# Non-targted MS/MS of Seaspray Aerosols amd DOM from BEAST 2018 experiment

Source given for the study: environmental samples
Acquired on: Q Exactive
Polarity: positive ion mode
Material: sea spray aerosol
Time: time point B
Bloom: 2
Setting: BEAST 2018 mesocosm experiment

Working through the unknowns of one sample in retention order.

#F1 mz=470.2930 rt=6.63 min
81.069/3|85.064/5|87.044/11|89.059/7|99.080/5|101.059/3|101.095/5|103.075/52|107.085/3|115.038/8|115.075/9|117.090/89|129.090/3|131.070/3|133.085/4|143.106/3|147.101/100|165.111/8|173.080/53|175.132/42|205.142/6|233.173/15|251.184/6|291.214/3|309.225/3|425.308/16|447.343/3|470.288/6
Candidate ion formulas, none certain: C21H44NO10+ (score 0.73, explains 95%). If right, neutral C21H40O10, [M+NH4]+. Fragments with one fitting formula: 173.080 C8H13O4+, 147.101 C7H15O3+, 117.090 C6H13O2+, 103.075 C5H11O2+, 87.044 C4H7O2+.

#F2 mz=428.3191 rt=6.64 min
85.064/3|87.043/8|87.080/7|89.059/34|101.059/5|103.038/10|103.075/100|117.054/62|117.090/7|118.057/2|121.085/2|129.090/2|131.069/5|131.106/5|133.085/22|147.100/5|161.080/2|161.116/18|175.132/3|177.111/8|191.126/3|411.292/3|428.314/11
Ion C20H46NO8+, likely [M+NH4]+ of C20H42O8; structure open. Estimated probability 0.78.

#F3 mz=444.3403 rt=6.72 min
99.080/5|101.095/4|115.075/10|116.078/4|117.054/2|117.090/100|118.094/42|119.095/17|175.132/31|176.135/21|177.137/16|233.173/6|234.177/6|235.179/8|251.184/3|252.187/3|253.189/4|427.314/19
Mass differences fit NH3 to 427.314. Fragments with one fitting formula: 117.090 C6H13O2+, 115.075 C6H11O2+.
